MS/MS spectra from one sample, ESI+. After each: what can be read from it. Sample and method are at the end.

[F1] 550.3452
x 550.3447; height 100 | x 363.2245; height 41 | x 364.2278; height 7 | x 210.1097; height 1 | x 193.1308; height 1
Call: Tentative composition C27H49N3NaO7+. RT 350 s.

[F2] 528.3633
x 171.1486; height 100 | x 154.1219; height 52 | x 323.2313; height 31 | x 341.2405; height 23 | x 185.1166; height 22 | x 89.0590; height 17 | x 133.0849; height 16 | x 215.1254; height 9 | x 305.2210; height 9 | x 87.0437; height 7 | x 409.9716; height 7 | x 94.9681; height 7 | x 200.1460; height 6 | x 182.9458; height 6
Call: By mass alone: 171.1486 C9H19N2O+, 154.1219 C9H16NO+, 89.0590 C4H9O2+, 87.0437 C4H7O2+. Commonly read as 89.0590 (polyethylene glycol unit), though other structures fit. Formula candidates: C27H50N3O7+, score 0.13. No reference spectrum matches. RT 350 s.

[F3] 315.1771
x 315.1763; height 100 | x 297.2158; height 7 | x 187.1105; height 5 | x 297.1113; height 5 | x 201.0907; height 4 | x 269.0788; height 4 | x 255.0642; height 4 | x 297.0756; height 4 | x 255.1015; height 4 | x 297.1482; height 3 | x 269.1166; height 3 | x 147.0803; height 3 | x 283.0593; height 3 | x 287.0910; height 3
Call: Formula: undetermined. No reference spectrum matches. RT 354 s.

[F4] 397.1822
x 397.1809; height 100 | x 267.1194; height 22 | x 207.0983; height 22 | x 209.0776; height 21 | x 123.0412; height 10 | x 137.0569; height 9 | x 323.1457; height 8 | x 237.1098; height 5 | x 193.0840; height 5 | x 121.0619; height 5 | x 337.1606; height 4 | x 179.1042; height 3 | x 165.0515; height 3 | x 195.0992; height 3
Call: Neutral losses: C2H4O2 to 337.1606. Tentative composition C18H30NaO8+. A better scan would help confirm this. RT 356 s.

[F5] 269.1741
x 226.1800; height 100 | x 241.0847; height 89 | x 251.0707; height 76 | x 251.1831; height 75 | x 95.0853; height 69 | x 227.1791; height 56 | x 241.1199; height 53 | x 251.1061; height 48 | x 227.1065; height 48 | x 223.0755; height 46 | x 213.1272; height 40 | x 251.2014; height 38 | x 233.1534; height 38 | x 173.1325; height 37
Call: Neutral losses: 2 H2O to 233.1534. Tentative composition C15H25O4+. A better scan would help confirm this. RT 358 s.

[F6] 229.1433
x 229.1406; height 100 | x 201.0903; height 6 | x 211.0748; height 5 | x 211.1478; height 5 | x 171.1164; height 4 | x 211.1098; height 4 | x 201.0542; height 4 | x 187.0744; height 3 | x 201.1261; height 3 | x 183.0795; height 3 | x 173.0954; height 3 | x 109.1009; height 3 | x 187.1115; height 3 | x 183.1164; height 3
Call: By mass alone: 109.1009 C8H13+. Formula: undetermined. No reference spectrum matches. RT 359 s.

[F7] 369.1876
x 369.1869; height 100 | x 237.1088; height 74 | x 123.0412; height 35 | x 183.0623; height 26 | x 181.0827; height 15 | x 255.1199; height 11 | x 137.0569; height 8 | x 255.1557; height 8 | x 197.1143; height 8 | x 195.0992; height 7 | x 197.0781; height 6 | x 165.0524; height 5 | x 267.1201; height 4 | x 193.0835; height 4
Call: C17H30NaO7+; most likely C17H30O7 as [M+Na]+. No structure assigned. RT 361 s.

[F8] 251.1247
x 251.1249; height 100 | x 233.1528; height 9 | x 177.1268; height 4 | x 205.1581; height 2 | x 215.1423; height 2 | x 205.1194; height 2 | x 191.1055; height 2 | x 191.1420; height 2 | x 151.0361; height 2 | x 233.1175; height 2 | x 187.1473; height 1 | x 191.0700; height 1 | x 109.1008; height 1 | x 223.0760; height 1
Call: Neutral losses: CH2O2 to 205.1194. Fragment formulas: 205.1194 C11H18NaO2+, 191.1055 C12H15O2+, 177.1268 C12H17O+, 151.0361 C6H8NaO3+, 109.1008 C8H13+. C12H20NaO4+; most likely C12H20O4 as [M+Na]+. No structure assigned. RT 364 s.

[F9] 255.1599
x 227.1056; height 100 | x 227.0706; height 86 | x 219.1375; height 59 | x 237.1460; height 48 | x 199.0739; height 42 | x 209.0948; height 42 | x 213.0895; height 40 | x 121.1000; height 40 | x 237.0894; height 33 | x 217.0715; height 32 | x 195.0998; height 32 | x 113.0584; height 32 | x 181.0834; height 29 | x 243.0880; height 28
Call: Neutral losses: 2 H2O to 219.1375. Formula: undetermined. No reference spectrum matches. RT 366 s.

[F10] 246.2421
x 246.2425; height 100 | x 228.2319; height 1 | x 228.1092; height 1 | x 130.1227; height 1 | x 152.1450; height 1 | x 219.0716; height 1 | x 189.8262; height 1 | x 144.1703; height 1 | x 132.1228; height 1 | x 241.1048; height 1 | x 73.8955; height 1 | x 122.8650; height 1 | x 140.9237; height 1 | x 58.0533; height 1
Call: Neutral losses: H2O to 228.2319. C14H32NO2+; most likely C14H31NO2 as [M+H]+. No structure assigned. RT 370 s.

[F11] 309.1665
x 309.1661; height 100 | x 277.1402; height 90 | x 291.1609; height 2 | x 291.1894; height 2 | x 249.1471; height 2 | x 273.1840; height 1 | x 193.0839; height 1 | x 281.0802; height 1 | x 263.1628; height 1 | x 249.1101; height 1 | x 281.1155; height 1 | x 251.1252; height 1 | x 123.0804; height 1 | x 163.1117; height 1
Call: Neutral losses: CH4O to 277.1402. C15H26NaO5+; most likely C15H26O5 as [M+Na]+. No structure assigned. RT 378 s.

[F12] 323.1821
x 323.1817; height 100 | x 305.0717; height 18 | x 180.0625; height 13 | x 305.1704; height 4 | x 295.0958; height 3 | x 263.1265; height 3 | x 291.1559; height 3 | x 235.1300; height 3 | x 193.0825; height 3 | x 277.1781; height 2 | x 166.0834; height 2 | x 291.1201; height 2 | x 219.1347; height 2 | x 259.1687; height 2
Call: Neutral losses: H2O to 305.1704, CH4O to 291.1559. The ion is C16H28NaO5+. A better scan would help confirm this. RT 379 s.

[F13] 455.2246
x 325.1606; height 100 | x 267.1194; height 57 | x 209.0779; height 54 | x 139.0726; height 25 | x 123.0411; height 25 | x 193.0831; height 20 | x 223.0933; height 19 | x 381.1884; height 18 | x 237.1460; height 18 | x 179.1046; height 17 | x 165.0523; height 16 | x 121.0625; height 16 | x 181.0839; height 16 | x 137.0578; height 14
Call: Formula: undetermined. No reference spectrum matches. RT 380 s.

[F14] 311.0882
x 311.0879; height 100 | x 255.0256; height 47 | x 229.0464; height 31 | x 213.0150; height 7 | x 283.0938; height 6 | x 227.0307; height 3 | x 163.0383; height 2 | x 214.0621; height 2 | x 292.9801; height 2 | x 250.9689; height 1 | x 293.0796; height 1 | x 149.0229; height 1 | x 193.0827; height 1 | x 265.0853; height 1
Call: Neutral losses: CO to 283.0938, C4H8 to 255.0256. Tentative composition C16H16NaO5+. RT 381 s.

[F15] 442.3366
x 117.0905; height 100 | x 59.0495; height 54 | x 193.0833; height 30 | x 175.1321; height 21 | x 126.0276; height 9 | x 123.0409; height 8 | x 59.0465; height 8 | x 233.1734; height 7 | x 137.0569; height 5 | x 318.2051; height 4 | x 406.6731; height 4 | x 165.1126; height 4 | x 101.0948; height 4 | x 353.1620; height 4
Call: [M+NH4]+ of C21H44O8, probably PPG (7), CC(O)COC(C)COC(C)COC(C)COC(C)COC(C)COC(C)CO. Likely class: Organooxygen compounds. A better scan would help confirm this. RT 390 s.
Structure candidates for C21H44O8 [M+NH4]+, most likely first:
PPG (7), CC(O)COC(C)COC(C)COC(C)COC(C)COC(C)COC(C)CO (81%)
other (19%)

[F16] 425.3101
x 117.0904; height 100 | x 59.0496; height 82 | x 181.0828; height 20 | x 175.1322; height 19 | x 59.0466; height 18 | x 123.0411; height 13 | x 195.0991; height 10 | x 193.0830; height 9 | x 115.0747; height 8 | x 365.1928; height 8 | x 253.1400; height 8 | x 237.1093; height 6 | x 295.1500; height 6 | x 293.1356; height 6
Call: [M+H]+ of C21H44O8: PPG (7), CC(O)COC(C)COC(C)COC(C)COC(C)COC(C)COC(C)CO. Likely class: Organooxygen compounds. A better scan would help confirm this. RT 391 s.
Structure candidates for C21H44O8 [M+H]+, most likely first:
PPG (7), CC(O)COC(C)COC(C)COC(C)COC(C)COC(C)COC(C)CO (92%)
other (8%)

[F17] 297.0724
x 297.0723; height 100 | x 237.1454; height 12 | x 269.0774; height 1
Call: The ion is C15H14NaO5+. Another ion of the same compound would help confirm this. RT 393 s.

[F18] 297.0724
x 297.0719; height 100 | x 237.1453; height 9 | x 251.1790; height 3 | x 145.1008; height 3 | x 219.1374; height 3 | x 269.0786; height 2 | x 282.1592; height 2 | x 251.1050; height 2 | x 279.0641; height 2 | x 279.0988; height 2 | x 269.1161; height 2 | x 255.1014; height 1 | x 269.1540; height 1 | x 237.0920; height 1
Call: The ion is C15H14NaO5+. Another ion of the same compound would help confirm this. RT 395 s.

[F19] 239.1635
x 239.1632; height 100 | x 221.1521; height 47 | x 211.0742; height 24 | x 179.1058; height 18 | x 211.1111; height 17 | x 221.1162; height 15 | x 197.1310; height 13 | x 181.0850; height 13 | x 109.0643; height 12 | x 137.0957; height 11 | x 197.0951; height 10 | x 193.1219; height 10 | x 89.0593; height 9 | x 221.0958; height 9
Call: Neutral losses: H2O to 221.1521, C2H6O to 193.1219. C14H23O3+; most likely C14H22O3 as [M+H]+. No structure assigned. RT 396 s.

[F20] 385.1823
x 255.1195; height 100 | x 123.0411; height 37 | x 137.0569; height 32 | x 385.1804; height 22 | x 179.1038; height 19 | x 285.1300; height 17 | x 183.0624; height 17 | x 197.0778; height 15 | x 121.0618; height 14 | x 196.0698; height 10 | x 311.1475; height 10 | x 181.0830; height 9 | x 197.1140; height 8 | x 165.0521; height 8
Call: Peaks explained: 285.1300 C12H22NaO6+, 255.1195 C11H20NaO5+, 183.0624 C7H12NaO4+, 179.1038 C9H16NaO2+, 137.0569 C6H10NaO2+, 123.0411 C5H8NaO2+. C17H30NaO8+; most likely C17H30O8 as [M+Na]+. No structure assigned. RT 404 s.

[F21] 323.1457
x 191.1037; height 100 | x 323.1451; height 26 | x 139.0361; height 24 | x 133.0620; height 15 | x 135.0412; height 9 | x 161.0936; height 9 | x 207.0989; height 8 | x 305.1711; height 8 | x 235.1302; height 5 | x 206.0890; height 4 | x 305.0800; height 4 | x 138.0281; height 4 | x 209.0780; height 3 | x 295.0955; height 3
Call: Neutral losses: C5H8O4 to 191.1037. Fragments: 207.0989 C10H16NaO3+, 191.1037 C10H16NaO2+, 161.0936 C9H14NaO+, 139.0361 C5H8NaO3+, 135.0412 C6H8NaO2+, 133.0620 C7H10NaO+. C15H24NaO6+; most likely C15H24O6 as [M+Na]+. No structure assigned. RT 404 s.

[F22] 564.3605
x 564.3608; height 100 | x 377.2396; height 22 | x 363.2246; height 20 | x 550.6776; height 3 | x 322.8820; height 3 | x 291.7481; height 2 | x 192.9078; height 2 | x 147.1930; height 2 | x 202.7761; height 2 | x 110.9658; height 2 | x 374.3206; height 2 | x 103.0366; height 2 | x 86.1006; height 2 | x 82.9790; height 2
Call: C28H51N3NaO7+; most likely C28H51N3O7 as [M+Na]+. No structure assigned. A better scan would help confirm this. RT 404 s.

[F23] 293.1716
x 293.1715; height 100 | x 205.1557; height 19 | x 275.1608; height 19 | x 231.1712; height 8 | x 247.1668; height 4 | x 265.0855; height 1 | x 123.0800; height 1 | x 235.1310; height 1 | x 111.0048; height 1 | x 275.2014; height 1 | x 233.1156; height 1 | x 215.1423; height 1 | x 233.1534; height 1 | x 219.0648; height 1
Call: Neutral losses: H2O to 275.1608, CH2O2 to 247.1668. C15H26NaO4+; most likely C15H26O4 as [M+Na]+. No structure assigned. RT 405 s.

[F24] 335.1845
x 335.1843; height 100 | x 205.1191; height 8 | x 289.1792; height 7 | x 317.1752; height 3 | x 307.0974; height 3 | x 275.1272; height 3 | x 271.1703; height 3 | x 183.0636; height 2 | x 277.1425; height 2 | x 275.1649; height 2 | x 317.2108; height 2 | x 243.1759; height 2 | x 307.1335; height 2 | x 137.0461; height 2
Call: Neutral losses: CH2O2 to 289.1792. C19H27O5+; most likely C19H26O5 as [M+H]+. No structure assigned. RT 407 s.

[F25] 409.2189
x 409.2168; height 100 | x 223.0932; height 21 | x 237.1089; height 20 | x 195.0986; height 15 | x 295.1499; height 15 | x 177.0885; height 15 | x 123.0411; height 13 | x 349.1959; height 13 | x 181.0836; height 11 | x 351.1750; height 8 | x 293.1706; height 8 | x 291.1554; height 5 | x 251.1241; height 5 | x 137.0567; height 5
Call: Tentative composition C20H34NaO7+. This spectrum alone may not be enough to confirm it. RT 420 s.

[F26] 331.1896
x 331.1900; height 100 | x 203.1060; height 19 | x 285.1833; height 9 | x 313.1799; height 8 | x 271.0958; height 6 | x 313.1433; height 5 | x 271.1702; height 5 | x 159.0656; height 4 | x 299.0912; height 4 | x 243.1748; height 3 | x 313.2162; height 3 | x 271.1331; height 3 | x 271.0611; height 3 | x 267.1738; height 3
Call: Neutral losses: H2O to 313.1799, CH2O2 to 285.1833, CH2O2 + H2O to 267.1738. Fragments: 313.1799 C20H25O3+, 285.1833 C19H25O2+, 267.1738 C19H23O+, 203.1060 C13H15O2+. C20H27O4+; most likely C20H26O4 as [M+H]+. No structure assigned. RT 424 s.

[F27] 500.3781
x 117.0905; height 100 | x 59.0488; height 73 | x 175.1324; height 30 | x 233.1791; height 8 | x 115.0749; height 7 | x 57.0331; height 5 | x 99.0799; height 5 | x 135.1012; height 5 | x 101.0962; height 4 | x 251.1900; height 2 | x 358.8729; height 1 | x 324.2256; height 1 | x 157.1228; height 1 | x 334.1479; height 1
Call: [M+NH4]+ of C24H50O9, probably PPG (8), CC(O)COC(C)COC(C)COC(C)COC(C)COC(C)COC(C)COC(C)CO. Likely class: Organooxygen compounds. RT 429 s.
Structure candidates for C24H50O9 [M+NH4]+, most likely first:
PPG (8), CC(O)COC(C)COC(C)COC(C)COC(C)COC(C)COC(C)COC(C)CO (72%)
CC(O)COC(C)COC(C)COC(C)COCC(C)OCC(C)OCC(C)OCC(C)O (6%)
other (22%)

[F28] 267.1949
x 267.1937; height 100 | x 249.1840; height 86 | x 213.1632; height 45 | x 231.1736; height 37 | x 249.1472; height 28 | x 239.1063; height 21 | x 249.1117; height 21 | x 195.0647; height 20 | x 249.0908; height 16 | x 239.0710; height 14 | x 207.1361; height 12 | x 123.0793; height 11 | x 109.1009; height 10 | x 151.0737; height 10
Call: Neutral losses: H2O to 249.1840, 2 H2O to 231.1736, 3 H2O to 213.1632. C16H27O3+; most likely C16H26O3 as [M+H]+. No structure assigned. RT 429 s.

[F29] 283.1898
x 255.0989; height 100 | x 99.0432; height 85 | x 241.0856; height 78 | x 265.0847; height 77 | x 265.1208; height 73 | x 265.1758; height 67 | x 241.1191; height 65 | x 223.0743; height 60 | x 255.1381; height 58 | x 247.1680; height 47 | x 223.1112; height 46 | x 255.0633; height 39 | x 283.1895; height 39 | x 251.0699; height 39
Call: Neutral losses: 2 H2O to 247.1680. C16H27O4+; most likely C16H26O4 as [M+H]+. No structure assigned. RT 431 s.

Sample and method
Source given for the study: environmental samples
Acquired on: LTQ Orbitrap Elite
Sample metadata: material: aerosol; latitude and longitude as deposited: 32.87 N, 117.25 W; setting: coastal air; method: LC-MS/MS positive mode, LTQ Orbitrap Elite
Data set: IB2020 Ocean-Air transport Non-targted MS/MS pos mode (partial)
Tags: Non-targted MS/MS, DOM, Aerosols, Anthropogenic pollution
